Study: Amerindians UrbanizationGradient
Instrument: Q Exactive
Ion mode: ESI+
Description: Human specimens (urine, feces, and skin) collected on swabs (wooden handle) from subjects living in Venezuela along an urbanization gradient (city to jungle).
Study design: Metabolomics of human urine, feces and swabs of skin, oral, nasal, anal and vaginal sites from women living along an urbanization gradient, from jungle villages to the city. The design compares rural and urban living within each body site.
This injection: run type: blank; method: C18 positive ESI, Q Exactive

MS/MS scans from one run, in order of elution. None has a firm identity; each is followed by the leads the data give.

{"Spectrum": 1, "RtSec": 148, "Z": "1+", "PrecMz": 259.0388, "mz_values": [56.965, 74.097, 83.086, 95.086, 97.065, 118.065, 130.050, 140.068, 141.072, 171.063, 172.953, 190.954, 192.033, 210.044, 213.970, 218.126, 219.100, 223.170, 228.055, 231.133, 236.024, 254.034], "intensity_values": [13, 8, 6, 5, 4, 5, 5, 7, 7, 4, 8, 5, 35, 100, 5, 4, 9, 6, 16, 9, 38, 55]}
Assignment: Likely metal adduct ion. Estimated probability 0.66.

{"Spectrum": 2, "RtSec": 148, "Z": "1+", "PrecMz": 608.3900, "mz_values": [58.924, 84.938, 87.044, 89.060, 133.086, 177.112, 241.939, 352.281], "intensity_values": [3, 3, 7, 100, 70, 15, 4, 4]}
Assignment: Formula candidates: C32H54N3O8+ 0.26. By mass alone: 133.086 C6H13O3+, 89.060 C4H9O2+, 87.044 C4H7O2+. Possible markers: 133.086 (polyethylene glycol unit), 89.060 (polyethylene glycol unit).

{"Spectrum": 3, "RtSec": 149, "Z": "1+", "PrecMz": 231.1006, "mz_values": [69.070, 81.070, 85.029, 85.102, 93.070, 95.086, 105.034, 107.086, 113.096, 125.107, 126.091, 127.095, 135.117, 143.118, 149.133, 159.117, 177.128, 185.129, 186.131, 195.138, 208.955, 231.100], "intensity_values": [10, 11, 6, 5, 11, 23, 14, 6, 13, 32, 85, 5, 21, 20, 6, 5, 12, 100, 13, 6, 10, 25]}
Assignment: Tentative composition C14H15O3+. A better scan would help confirm this. Some main peaks are unassigned, so the spectrum may be mixed.

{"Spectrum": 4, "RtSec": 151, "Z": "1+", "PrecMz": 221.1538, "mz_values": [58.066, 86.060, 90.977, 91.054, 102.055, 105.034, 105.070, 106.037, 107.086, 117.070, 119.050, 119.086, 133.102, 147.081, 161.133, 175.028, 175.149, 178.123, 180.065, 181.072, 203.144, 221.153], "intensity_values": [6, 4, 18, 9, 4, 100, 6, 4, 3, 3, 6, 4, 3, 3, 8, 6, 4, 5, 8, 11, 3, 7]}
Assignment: Likely formula C14H20O2 ([M+H]+, ion C14H21O2+). Estimated probability 0.74.
Assigned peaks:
91.054 C7H7+
105.034 C7H5O+
105.070 C8H9+
119.050 C8H7O+
119.086 C9H11+
161.133 C12H17+
221.153 C14H21O2+ (precursor)

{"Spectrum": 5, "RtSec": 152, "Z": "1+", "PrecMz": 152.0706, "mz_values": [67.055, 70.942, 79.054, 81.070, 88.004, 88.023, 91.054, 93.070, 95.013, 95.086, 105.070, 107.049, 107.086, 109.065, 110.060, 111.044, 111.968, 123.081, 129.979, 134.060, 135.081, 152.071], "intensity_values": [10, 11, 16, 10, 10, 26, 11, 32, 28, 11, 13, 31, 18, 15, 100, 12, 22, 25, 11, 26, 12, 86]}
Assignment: Likely formula C8H9NO2 ([M+H]+, ion C8H10NO2+). Estimated probability 0.74.
Candidates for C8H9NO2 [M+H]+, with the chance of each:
0.19 Acetaminophen, CC(=O)Nc1ccc(O)cc1
0.11 1,2,3,6-Tetrahydrophthalimide, O=C1NC(=O)C2CC=CCC12
0.05 2-Acetamidophenol, CC(=O)Nc1ccccc1O
0.65 none of these
Assigned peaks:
67.055 C5H7+
79.054 C6H7+
81.070 C6H9+
91.054 C7H7+
93.070 C7H9+
95.013 C5H3O2+
107.049 C7H7O+
109.065 C7H9O+
110.060 C6H8NO+
111.044 C6H7O2+
134.060 C8H8NO+
152.071 C8H10NO2+ (precursor)

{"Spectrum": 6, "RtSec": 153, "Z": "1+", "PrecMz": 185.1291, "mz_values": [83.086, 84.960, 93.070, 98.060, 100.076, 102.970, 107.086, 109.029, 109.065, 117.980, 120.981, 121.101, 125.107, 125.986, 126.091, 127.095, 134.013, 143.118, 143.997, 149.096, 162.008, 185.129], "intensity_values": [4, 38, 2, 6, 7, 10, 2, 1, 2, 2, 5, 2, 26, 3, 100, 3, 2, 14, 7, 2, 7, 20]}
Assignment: Likely formula C9H16N2O2 ([M+H]+, ion C9H17N2O2+). Estimated probability 0.87.
Candidates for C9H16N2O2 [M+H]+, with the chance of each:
0.51 N-[3-(2-oxopyrrolidin-1-yl)propyl]acetamide, CC(=O)NCCCN1CCCC1=O
0.49 none of these
Assigned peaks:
83.086 C6H11+
98.060 C5H8NO+
100.076 C5H10NO+
125.107 C7H13N2+
126.091 C7H12NO+
143.118 C7H15N2O+
185.129 C9H17N2O2+ (precursor)

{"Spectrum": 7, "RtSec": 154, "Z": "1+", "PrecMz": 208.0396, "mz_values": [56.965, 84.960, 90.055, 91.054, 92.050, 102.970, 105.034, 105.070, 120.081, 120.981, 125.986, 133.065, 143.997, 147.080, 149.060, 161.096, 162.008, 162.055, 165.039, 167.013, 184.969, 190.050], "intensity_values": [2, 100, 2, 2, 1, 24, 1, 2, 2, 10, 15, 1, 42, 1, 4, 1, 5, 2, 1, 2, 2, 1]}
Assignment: Reads as calcium adduct ion (CaC7H10N3O2+). Estimated probability 0.80.

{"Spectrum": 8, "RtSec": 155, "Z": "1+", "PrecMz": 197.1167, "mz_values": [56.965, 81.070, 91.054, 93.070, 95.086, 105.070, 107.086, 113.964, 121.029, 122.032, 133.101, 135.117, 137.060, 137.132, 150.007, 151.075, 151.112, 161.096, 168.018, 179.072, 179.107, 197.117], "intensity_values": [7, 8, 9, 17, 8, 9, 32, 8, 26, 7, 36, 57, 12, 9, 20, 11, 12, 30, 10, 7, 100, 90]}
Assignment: [M+H]+ of C11H16O3, probably Loliolide, CC1(C)CC(O)CC2(C)OC(=O)C=C12. Estimated probability 0.82.
Candidates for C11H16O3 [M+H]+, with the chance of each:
0.82 Loliolide, CC1(C)CC(O)CC2(C)OC(=O)C=C12
0.18 none of these
Assigned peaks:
81.070 C6H9+
91.054 C7H7+
93.070 C7H9+
95.086 C7H11+
105.070 C8H9+
107.086 C8H11+
133.101 C10H13+
135.117 C10H15+
137.060 C8H9O2+
151.075 C9H11O2+
151.112 C10H15O+
161.096 C11H13O+
179.107 C11H15O2+
197.117 C11H17O3+ (precursor)

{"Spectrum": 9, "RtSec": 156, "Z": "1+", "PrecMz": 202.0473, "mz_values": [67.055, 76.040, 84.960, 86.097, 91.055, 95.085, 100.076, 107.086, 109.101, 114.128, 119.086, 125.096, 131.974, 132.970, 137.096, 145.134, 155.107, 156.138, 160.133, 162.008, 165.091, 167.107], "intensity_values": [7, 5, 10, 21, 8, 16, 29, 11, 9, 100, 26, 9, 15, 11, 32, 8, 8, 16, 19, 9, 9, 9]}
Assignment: By mass alone: 91.055 C7H7+, 67.055 C5H7+.

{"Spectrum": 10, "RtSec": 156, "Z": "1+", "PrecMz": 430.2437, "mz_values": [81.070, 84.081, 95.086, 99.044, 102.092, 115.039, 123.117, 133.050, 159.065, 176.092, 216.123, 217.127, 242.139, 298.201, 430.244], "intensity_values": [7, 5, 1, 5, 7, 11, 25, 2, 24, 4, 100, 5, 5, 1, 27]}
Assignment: [M+H]+ of C21H35NO8, probably COC(=O)CCC(=O)OCCN1C(C)(C)CC(OC(=O)CCC(=O)OC)CC1(C)C. Estimated probability 0.78.
Candidates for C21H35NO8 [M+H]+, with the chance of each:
0.78 COC(=O)CCC(=O)OCCN1C(C)(C)CC(OC(=O)CCC(=O)OC)CC1(C)C
0.22 none of these
Assigned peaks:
81.070 C6H9+
84.081 C5H10N+ tetrahydropyridinium (piperidine type)
99.044 C5H7O2+
102.092 C5H12NO+
115.039 C5H7O3+ from *C(=O)CCC(=O)OC
123.117 C9H15+
159.065 C7H11O4+ from *CCOC(=O)CCC(=O)OC
176.092 C7H14NO4+
216.123 C10H18NO4+
242.139 C12H20NO4+
430.244 C21H36NO8+ (precursor)

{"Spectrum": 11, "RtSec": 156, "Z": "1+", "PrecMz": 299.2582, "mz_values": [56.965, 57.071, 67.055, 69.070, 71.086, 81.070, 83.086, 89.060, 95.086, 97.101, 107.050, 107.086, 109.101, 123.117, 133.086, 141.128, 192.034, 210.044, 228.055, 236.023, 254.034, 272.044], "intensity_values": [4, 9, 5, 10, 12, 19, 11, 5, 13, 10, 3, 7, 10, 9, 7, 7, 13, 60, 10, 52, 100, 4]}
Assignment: Likely formula C18H34O3 ([M+H]+, ion C18H35O3+). Some main peaks are unassigned, so the spectrum may be mixed.

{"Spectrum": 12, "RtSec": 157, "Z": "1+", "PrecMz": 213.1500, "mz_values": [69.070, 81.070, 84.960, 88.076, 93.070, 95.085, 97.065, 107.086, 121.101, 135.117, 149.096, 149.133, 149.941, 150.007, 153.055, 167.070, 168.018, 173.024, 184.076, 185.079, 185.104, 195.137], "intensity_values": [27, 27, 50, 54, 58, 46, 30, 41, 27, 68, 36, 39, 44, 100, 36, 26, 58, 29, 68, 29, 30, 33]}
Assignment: By mass alone: 149.133 C11H17+, 135.117 C10H15+, 121.101 C9H13+, 107.086 C8H11+, 97.065 C6H9O+, 95.085 C7H11+, 93.070 C7H9+, 81.070 C6H9+, 69.070 C5H9+.

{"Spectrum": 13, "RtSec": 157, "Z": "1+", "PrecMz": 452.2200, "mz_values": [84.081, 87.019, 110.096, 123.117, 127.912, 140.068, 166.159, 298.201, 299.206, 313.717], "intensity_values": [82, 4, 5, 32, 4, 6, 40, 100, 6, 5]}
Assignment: By mass alone: 166.159 C11H20N+, 123.117 C9H15+, 110.096 C7H12N+, 84.081 C5H10N+. Possible markers: 84.081 (lysine or pipecolate immonium).

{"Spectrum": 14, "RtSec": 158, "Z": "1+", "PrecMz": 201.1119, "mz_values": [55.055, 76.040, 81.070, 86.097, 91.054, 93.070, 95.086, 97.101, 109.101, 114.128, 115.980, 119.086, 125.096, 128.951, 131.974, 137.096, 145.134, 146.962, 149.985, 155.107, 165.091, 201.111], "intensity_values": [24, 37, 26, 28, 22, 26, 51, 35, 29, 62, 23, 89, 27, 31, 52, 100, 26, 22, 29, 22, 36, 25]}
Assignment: Precursor loses 2 H2O to 165.091, CH2O2 to 155.107, CH2O2 + H2O to 137.096, C6H10O4 to 55.055. By mass alone: 155.107 C9H15O2+, 137.096 C9H13O+, 109.101 C8H13+, 97.101 C7H13+, 95.086 C7H11+, 93.070 C7H9+, 81.070 C6H9+, 55.055 C4H7+.

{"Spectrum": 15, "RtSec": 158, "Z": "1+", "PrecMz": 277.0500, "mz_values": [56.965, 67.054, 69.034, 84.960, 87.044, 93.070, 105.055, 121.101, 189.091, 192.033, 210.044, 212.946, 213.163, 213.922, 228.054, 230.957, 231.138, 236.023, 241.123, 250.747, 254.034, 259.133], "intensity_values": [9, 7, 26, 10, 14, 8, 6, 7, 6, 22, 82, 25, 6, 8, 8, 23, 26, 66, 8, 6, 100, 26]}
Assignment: By mass alone: 105.055 C4H9O3+, 93.070 C7H9+, 87.044 C4H7O2+, 69.034 C4H5O+, 67.054 C5H7+.

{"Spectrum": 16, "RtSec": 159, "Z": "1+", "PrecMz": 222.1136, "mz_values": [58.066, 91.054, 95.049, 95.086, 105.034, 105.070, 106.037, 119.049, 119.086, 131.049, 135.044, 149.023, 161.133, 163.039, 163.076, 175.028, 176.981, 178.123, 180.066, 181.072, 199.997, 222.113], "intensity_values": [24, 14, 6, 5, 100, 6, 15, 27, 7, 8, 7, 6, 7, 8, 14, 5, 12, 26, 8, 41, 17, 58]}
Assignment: Tentative composition C12H16NO3+. A better scan would help confirm this. Estimated probability 0.64.
Assigned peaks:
58.066 C3H8N+
91.054 C7H7+
95.049 C6H7O+
95.086 C7H11+
105.034 C7H5O+
105.070 C8H9+
119.049 C8H7O+
119.086 C9H11+
131.049 C9H7O+
135.044 C8H7O2+
149.023 C8H5O3+
163.039 C9H7O3+
163.076 C10H11O2+
178.123 C11H16NO+
180.066 C9H10NO3+
222.113 C12H16NO3+ (precursor)

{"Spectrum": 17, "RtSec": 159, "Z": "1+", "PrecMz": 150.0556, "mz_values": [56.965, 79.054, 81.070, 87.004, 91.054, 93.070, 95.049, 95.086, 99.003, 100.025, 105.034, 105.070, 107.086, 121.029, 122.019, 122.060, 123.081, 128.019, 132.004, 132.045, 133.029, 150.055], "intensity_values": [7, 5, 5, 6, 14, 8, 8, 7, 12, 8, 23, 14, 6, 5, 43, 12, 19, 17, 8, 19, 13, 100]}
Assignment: Composition C8H8NO2+; not identified further.

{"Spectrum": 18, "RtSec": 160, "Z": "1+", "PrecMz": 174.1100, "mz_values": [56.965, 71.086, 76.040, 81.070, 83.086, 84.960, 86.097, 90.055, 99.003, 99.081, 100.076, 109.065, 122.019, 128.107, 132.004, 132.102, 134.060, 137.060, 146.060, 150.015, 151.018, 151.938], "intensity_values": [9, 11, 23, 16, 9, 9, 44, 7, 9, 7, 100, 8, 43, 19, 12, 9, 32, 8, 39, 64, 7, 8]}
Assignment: By mass alone: 132.102 C6H14NO2+, 100.076 C5H10NO+.

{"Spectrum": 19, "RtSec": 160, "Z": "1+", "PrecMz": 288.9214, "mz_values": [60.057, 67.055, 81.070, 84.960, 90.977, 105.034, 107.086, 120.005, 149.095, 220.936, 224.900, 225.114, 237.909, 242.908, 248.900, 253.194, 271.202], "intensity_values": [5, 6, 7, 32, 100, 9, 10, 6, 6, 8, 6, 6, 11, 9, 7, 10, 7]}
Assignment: Likely inorganic or metal-containing ion. Estimated probability 0.80.

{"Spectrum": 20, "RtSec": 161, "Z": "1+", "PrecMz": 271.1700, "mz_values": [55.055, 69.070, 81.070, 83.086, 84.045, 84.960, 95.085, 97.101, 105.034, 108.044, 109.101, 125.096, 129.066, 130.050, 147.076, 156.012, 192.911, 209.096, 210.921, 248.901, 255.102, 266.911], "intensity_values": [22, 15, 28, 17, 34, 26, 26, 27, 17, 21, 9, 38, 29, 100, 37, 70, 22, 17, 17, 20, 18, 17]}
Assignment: Composition C18H23O2+; not identified further. A better scan would help confirm this. Some main peaks are unassigned, so the spectrum may be mixed.

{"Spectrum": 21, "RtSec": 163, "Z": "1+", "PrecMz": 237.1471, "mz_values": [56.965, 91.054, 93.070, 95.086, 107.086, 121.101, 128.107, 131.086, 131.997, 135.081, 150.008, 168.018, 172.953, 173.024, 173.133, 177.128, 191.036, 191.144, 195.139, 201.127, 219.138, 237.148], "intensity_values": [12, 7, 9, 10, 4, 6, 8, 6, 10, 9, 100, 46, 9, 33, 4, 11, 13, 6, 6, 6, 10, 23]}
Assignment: Tentative composition C12H22NaO3+. This spectrum alone may not be enough to confirm it. Some main peaks are unassigned, so the spectrum may be mixed.

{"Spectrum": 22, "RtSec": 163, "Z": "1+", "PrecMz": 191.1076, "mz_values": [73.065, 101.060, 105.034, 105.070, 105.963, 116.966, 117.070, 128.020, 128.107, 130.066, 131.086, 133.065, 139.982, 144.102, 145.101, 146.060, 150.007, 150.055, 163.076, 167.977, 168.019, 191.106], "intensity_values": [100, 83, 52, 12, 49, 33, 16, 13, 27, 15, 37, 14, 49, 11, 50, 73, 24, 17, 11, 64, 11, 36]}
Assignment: Tentative composition C12H15O2+. Estimated probability 0.59.
Assigned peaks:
73.065 C4H9O+
101.060 C5H9O2+
105.034 C7H5O+
105.070 C8H9+
117.070 C9H9+
131.086 C10H11+
133.065 C9H9O+
145.101 C11H13+
163.076 C10H11O2+
191.106 C12H15O2+ (precursor)
